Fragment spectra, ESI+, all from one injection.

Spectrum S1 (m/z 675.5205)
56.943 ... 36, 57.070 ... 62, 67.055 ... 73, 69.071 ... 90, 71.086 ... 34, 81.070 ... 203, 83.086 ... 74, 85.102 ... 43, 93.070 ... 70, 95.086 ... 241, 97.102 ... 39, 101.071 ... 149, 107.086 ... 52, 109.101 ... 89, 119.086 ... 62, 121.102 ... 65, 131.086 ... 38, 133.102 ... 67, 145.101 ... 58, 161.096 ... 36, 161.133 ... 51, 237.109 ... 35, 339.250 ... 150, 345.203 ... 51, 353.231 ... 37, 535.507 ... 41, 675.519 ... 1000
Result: Fragments with one fitting formula: 161.133 C12H17+, 145.101 C11H13+, 133.102 C10H13+, 131.086 C10H11+, 121.102 C9H13+, 119.086 C9H11+, 109.101 C8H13+, 107.086 C8H11+, 101.071 C4H9N2O+, 95.086 C7H11+, 93.070 C7H9+, 85.102 C6H13+, 83.086 C6H11+, 81.070 C6H9+, 71.086 C5H11+, 69.071 C5H9+, 67.055 C5H7+, 57.070 C4H9+. No formula scored well. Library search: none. RT 8.8 min.

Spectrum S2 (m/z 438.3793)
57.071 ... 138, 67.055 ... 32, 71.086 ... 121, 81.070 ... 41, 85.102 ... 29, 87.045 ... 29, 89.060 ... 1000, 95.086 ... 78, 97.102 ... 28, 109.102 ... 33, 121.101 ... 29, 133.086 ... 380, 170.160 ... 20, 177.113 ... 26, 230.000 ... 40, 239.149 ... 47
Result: Fragments with one fitting formula: 133.086 C6H13O3+, 95.086 C7H11+, 89.060 C4H9O2+, 71.086 C5H11+, 57.071 C4H9+. Possible markers: 133.086 (polyethylene glycol unit), 89.060 (polyethylene glycol unit). No formula scored well. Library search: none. RT 8.8 min.

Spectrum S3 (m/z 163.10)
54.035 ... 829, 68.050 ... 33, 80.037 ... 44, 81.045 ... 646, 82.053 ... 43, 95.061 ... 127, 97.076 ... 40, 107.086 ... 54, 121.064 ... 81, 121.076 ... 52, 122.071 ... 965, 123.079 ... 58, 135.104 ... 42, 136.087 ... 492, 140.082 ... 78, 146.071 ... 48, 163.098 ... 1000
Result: Fragments with one fitting formula: 107.086 C8H11+, 95.061 C5H7N2+, 81.045 C4H5N2+, 54.035 C3H4N+. No formula scored well. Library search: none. RT 8.9 min.

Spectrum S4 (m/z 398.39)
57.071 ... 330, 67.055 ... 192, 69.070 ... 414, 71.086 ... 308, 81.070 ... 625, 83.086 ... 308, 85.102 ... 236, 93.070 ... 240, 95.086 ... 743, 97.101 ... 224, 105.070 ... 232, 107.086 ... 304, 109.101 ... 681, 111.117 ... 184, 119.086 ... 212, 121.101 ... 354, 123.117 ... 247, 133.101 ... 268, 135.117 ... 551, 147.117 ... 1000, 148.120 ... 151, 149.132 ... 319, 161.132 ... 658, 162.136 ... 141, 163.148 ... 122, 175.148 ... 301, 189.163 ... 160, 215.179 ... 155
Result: Fragments with one fitting formula: 163.148 C12H19+, 161.132 C12H17+, 149.132 C11H17+, 147.117 C11H15+, 135.117 C10H15+, 133.101 C10H13+, 123.117 C9H15+, 121.101 C9H13+, 119.086 C9H11+, 111.117 C8H15+, 109.101 C8H13+, 107.086 C8H11+, 105.070 C8H9+, 97.101 C7H13+, 95.086 C7H11+, 93.070 C7H9+, 85.102 C6H13+, 83.086 C6H11+, 81.070 C6H9+, 71.086 C5H11+, 69.070 C5H9+, 67.055 C5H7+, 57.071 C4H9+. No formula scored well. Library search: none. RT 8.8 min.

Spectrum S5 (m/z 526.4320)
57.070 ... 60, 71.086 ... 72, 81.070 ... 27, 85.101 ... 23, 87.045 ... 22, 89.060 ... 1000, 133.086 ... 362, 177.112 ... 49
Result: Fragments with one fitting formula: 133.086 C6H13O3+, 89.060 C4H9O2+, 71.086 C5H11+, 57.070 C4H9+. Possible markers: 133.086 (polyethylene glycol unit), 89.060 (polyethylene glycol unit). No formula scored well. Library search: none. RT 8.8 min.

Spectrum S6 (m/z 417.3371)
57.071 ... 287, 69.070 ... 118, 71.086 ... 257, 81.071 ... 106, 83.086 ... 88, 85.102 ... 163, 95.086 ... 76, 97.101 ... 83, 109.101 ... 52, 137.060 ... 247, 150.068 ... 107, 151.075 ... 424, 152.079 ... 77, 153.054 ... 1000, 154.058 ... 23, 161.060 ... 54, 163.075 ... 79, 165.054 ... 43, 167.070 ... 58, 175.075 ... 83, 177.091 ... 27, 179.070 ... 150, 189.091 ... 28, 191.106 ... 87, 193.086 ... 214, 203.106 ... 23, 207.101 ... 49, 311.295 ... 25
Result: Fragments with one fitting formula: 109.101 C8H13+, 97.101 C7H13+, 95.086 C7H11+, 85.102 C6H13+, 83.086 C6H11+, 81.071 C6H9+, 71.086 C5H11+, 69.070 C5H9+, 57.071 C4H9+. No formula scored well. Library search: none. RT 8.8 min.

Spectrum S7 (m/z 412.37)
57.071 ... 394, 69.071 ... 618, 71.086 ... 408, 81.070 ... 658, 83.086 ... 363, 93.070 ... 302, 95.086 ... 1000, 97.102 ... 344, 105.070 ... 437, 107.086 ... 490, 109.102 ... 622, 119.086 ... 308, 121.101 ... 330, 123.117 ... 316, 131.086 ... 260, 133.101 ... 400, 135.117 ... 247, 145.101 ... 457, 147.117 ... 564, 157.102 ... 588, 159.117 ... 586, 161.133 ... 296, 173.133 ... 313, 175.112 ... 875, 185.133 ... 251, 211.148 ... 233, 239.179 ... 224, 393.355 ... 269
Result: Fragments with one fitting formula: 173.133 C13H17+, 161.133 C12H17+, 159.117 C12H15+, 157.102 C12H13+, 147.117 C11H15+, 145.101 C11H13+, 135.117 C10H15+, 133.101 C10H13+, 131.086 C10H11+, 123.117 C9H15+, 121.101 C9H13+, 119.086 C9H11+, 109.102 C8H13+, 107.086 C8H11+, 105.070 C8H9+, 97.102 C7H13+, 95.086 C7H11+, 93.070 C7H9+, 83.086 C6H11+, 81.070 C6H9+, 71.086 C5H11+, 69.071 C5H9+, 57.071 C4H9+. No formula scored well. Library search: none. RT 8.8 min.

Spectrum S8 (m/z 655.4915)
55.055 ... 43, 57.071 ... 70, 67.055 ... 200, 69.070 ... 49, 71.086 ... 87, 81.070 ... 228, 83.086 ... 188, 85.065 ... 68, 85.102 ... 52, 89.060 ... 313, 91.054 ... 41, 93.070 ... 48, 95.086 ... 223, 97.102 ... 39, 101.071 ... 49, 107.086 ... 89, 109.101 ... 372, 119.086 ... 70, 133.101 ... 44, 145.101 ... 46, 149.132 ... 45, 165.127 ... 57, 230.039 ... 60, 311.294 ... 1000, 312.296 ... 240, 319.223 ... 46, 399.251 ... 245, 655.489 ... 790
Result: Fragments with one fitting formula: 119.086 C9H11+, 109.101 C8H13+, 107.086 C8H11+, 95.086 C7H11+, 89.060 C4H9O2+, 85.102 C6H13+, 85.065 C5H9O+, 83.086 C6H11+, 81.070 C6H9+, 71.086 C5H11+, 67.055 C5H7+, 57.071 C4H9+. Possible markers: 89.060 (polyethylene glycol unit). No formula scored well. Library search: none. RT 8.8 min.

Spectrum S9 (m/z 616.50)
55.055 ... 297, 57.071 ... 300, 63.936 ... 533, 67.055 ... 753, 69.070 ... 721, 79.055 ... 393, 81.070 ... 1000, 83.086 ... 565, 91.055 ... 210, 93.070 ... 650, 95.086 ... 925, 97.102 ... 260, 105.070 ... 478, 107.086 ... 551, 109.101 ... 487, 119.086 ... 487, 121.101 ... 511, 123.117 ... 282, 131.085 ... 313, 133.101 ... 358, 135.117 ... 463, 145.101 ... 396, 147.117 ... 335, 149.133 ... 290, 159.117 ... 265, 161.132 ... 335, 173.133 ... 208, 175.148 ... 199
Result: Best ion formula, uncertain: C39H67O5+. RT 8.8 min.

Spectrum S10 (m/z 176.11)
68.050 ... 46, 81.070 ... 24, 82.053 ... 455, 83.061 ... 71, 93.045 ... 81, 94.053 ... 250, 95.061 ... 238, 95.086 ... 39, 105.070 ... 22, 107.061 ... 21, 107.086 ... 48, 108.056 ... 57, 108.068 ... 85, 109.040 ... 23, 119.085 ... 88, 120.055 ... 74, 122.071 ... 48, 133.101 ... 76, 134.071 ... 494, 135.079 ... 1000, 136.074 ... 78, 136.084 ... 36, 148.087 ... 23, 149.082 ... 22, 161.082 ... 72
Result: No formula scored well. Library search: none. RT 8.9 min.

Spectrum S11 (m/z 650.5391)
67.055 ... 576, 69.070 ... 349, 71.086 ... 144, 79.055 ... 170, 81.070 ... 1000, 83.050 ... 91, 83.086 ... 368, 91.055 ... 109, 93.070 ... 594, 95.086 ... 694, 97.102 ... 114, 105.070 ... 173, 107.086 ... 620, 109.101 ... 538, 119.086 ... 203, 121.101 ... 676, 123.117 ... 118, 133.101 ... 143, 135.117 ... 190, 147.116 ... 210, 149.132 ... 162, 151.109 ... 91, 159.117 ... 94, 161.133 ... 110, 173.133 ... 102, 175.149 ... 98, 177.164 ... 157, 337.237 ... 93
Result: Fragments with one fitting formula: 173.133 C13H17+, 161.133 C12H17+, 159.117 C12H15+, 149.132 C11H17+, 147.116 C11H15+, 135.117 C10H15+, 133.101 C10H13+, 123.117 C9H15+, 121.101 C9H13+, 119.086 C9H11+, 109.101 C8H13+, 107.086 C8H11+, 105.070 C8H9+, 97.102 C7H13+, 95.086 C7H11+, 93.070 C7H9+, 91.055 C7H7+, 83.086 C6H11+, 83.050 C5H7O+, 81.070 C6H9+, 79.055 C6H7+, 71.086 C5H11+, 69.070 C5H9+, 67.055 C5H7+. No formula scored well. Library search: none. RT 8.8 min.

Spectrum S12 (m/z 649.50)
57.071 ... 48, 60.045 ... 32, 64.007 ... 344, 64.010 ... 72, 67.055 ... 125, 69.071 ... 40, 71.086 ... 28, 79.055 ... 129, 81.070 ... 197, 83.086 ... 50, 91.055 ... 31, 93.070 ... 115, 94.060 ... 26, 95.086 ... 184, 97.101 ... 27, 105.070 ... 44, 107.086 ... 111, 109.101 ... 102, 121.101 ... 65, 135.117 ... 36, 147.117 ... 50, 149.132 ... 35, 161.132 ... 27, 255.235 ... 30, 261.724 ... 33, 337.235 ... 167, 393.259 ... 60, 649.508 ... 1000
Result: Fragments with one fitting formula: 161.132 C12H17+, 149.132 C11H17+, 147.117 C11H15+, 135.117 C10H15+, 121.101 C9H13+, 109.101 C8H13+, 107.086 C8H11+, 105.070 C8H9+, 97.101 C7H13+, 95.086 C7H11+, 93.070 C7H9+, 91.055 C7H7+, 83.086 C6H11+, 81.070 C6H9+, 79.055 C6H7+, 69.071 C5H9+, 67.055 C5H7+, 60.045 C2H6NO+, 57.071 C4H9+. No formula scored well. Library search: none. RT 8.8 min.

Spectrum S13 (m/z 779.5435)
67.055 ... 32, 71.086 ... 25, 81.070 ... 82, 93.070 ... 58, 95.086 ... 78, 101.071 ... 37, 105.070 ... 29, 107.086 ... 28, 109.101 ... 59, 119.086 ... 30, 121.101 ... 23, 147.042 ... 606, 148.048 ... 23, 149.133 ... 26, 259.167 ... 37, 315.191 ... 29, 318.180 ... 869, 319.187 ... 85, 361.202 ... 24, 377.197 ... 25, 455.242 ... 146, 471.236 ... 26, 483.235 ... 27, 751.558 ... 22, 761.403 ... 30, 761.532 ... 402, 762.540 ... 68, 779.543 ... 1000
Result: Fragments with one fitting formula: 109.101 C8H13+, 95.086 C7H11+, 93.070 C7H9+, 81.070 C6H9+. No formula scored well. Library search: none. RT 8.8 min.

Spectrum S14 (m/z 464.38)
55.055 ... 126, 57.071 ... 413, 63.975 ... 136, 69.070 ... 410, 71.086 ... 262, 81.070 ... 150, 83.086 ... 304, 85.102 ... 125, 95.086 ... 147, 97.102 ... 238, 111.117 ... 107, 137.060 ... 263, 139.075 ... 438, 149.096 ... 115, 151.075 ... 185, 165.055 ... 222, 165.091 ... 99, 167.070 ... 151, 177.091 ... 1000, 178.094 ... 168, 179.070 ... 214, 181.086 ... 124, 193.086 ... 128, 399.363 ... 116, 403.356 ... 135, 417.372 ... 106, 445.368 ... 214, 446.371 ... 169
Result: Composition C29H51O4+; not identified further. What was isolated is the M+1 isotope of that ion. RT 8.8 min.

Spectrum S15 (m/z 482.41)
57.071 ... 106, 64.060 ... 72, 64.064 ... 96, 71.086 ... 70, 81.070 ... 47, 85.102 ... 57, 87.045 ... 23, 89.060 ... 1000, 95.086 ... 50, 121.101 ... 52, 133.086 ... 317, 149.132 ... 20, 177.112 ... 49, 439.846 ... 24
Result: Fragments with one fitting formula: 133.086 C6H13O3+, 121.101 C9H13+, 95.086 C7H11+, 89.060 C4H9O2+, 85.102 C6H13+, 71.086 C5H11+, 57.071 C4H9+. Possible markers: 133.086 (polyethylene glycol unit), 89.060 (polyethylene glycol unit). No formula scored well. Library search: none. RT 8.8 min.

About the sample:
Sample origin: Euphorbiaceae
Mass spectrometer: Q-Exactive Plus
Study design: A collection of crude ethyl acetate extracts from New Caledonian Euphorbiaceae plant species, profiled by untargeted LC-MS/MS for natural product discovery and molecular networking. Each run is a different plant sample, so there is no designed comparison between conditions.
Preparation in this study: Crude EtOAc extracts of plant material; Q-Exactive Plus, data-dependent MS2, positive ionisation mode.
Sample metadata: setting: New Caledonia; extract: ethyl acetate; method: Q-Exactive Plus, ddMS2, positive mode; material: plant crude extract
Data set: New Caledonian Euphorbiaceae part1
MassIVE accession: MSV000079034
